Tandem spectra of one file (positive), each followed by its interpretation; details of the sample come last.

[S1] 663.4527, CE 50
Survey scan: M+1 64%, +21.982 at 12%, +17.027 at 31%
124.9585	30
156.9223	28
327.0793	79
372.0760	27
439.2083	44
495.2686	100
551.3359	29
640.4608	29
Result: Ion formula C42H64O4P+; adduct and structure open. This scan alone may not settle the call. Much of the strong signal is not assigned to this ion. RT = 18.7 min

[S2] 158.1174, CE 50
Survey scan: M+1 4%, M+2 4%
44.0493	23	C2H6N+
56.0494	34	C3H6N+
61.9414	18
69.0700	18	C5H9+ (C3H7NO2 lost)
98.9308	16
112.1121	100	C7H14N+ (CH2O2 lost)
122.9029	17
158.1181	51	C8H16NO2+ (precursor)
Result: C8H16NO2+; most likely C8H15NO2 as [M+H]+. No structure assigned. Class: Carboxylic acids and derivatives. (p = 0.82). RT = 18.7 min.
Possible structures for C8H15NO2 [M+H]+ (probability): 2-(ethenylamino)-4-methylpentanoic acid, C=CNC(CC(C)C)C(=O)O (0.18); 2-methyl-4-(2-methylpropyl)-1,3-oxazolidin-5-one, CC(C)CC1NC(C)OC1=O (0.09); 2-(pentylideneamino)propanoic acid, CCCCC=NC(C)C(=O)O (0.06); C=CNC(C(=O)O)C(C)CC (in silico) (0.05); not listed (0.62)

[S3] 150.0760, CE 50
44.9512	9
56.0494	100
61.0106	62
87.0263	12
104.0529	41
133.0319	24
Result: C5H12NO4+; most likely C5H11NO4 as [M+H]+. No structure assigned. Much of the strong signal is not assigned to this ion. The spectrum may be mixed. RT = 18.7 min

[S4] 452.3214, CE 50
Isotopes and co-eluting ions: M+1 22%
55.0542	64	C4H7+
62.8842	60
89.0597	100	C4H9O2+
155.0706	84	C8H11O3+
169.9642	55
388.2716	69
Result: [M+NH4]+ of C22H42O8; probably Bis[2-(2-butoxyethoxy)ethyl] hexandioate, CCCCOCCOCCOC(=O)CCCCC(=O)OCCOCCOCCCC or a near isomer. (p = 0.81). RT = 18.7 min.
Possible structures for C22H42O8 [M+NH4]+ (probability): Bis[2-(2-butoxyethoxy)ethyl] hexandioate, CCCCOCCOCCOC(=O)CCCCC(=O)OCCOCCOCCCC (0.41); bis[2-[2-(2-methylpropoxy)ethoxy]ethyl] hexanedioate, CC(C)COCCOCCOC(=O)CCCCC(=O)OCCOCCOCC(C)C (0.04); not listed (0.55)

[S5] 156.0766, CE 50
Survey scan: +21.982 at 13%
48.9787	20
62.9890	21
93.1195	18
110.0713	100	C5H8N3+ (CH2O2 lost)
Result: C6H10N3O2+; most likely C6H9N3O2 as [M+H]+. No structure assigned. (p = 0.80). RT = 18.7 min.
Possible structures for C6H9N3O2 [M+H]+ (probability): histidine, NC(Cc1c[nH]cn1)C(=O)O (0.26); Cc1ncc(N)n1CC(=O)O (in silico) (0.03); not listed (0.71)

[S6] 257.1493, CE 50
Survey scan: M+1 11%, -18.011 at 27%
70.0652	28	C4H8N+
98.0602	42	C5H8NO+
98.0964	100	C6H12N+
126.0552	11	C6H8NO2+
Result: C12H21N2O4+; most likely C12H20N2O4 as [M+H]+. No structure assigned. Class: Carboxylic acids and derivatives. (p = 0.89). RT = 18.7 min

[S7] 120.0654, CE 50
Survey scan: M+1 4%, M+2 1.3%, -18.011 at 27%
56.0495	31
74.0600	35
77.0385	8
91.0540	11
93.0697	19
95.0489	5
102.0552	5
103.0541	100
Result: Ion formula C4H10NO3+; adduct and structure open. RT = 18.7 min

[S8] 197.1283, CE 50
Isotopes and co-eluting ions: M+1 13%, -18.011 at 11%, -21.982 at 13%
45.9894	23
70.0652	100	C4H8N+
98.0602	94	C5H8NO+ (C5H9NO lost)
197.1288	28	C10H17N2O2+ (precursor)
Result: C10H17N2O2+; most likely C10H16N2O2 as [M+H]+. No structure assigned. (p = 0.73). RT = 18.7 min

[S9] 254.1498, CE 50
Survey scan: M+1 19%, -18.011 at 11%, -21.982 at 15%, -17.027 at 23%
70.0649	63	C4H8N+
83.0206	38
84.0807	35	C5H10N+
167.1172	35	C9H15N2O+ (C3H5NO2 lost)
184.1426	30
195.1134	66	C10H15N2O2+ (C2H5NO lost)
209.1297	100
Result: Best ion formula, uncertain: C12H20N3O3+. This scan alone may not settle the call. (p = 0.69). RT = 18.7 min

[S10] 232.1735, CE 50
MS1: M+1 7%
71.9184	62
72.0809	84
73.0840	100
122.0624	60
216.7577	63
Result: Ion formula C11H23N2O3+; adduct and structure open. What was isolated is the M+1 isotope of that ion. RT = 18.7 min

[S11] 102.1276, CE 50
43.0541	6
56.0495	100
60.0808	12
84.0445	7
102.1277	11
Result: C6H16N+; most likely C6H15N as [M+H]+. No structure assigned. The spectrum may be mixed. RT = 18.7 min

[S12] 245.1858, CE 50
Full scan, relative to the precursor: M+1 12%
69.0698	8	C5H9+
70.0651	19	C4H8N+
76.0488	7
86.0964	100	C5H12N+
120.0816	10	C8H10N+
181.0973	8
Result: Tentatively H-Leu-Ile-OH, CCC(C)C(NC(=O)C(N)CC(C)C)C(=O)O or a related isomer (C12H24N2O3, [M+H]+). Class: Carboxylic acids and derivatives. (p = 0.57). RT = 18.7 min

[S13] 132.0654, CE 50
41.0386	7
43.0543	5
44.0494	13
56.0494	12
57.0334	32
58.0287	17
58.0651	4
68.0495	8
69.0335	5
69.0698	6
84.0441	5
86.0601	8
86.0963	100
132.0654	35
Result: Ion formula C5H10NO3+; adduct and structure open. The spectrum may be mixed. RT = 18.7 min

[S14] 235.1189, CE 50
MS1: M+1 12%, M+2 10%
70.0653	43	C4H8N+ pyrrolinium (proline/pyrrolidine immonium)
71.9789	19
82.0526	31
110.0711	93	C5H8N3+ histidine immonium
235.1192	100	C11H15N4O2+ (precursor)
Result: [M+H]+ of C11H14N4O2, probably Cyclo(his-pro), O=C1C(Cc2cnc[nH]2)N=C(O)C2CCCN12. Class: Carboxylic acids and derivatives. (p = 0.73). RT = 18.7 min.
Possible structures for C11H14N4O2 [M+H]+ (probability): Cyclo(his-pro), O=C1C(Cc2cnc[nH]2)N=C(O)C2CCCN12 (0.73); not listed (0.27)

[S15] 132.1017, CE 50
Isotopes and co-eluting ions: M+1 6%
44.0494	10	C2H6N+ (C4H8O2 lost)
56.0494	10	C3H6N+ (C3H8O2 lost)
57.0334	28	C3H5O+ (C3H9NO lost)
58.0287	9	C2H4NO+ (C4H10O lost)
68.0495	6	C4H6N+ (C2H8O2 lost)
69.0696	4	C5H9+ (CH5NO2 lost)
84.0445	5	C4H6NO+ (C2H8O lost)
86.0601	7	C4H8NO+ (C2H6O lost)
86.0964	100	C5H12N+ (CH2O2 lost)
Result: [M+H]+ of C6H13NO2; probably Leucine, CC(C)CC(N)C(=O)O or a near isomer. Class: Carboxylic acids and derivatives. (p = 0.84). RT = 18.7 min.
Possible structures for C6H13NO2 [M+H]+ (probability): Leucine, CC(C)CC(N)C(=O)O (0.84); not listed (0.16)

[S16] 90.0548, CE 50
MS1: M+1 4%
44.0494	100	C2H6N+ (CH2O2 lost)
90.0552	5	C3H8NO2+ (precursor)
Result: [M+H]+ of C3H7NO2; best candidate, uncertain: Alanine, CC(N)C(=O)O. Class: Carboxylic acids and derivatives. (p = 0.51). RT = 18.7 min.
Possible structures for C3H7NO2 [M+H]+ (probability): Alanine, CC(N)C(=O)O (0.51); Sarcosine, CNCC(=O)O (0.13); not listed (0.36)

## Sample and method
Organism or sample type: Escherichia coli
Mass spectrometer: Thermo Orbitrap Exploris 240
Dose: 4x MIC
Strain: clinical isolate
Time: 4 h
Material: culture supernatant
Data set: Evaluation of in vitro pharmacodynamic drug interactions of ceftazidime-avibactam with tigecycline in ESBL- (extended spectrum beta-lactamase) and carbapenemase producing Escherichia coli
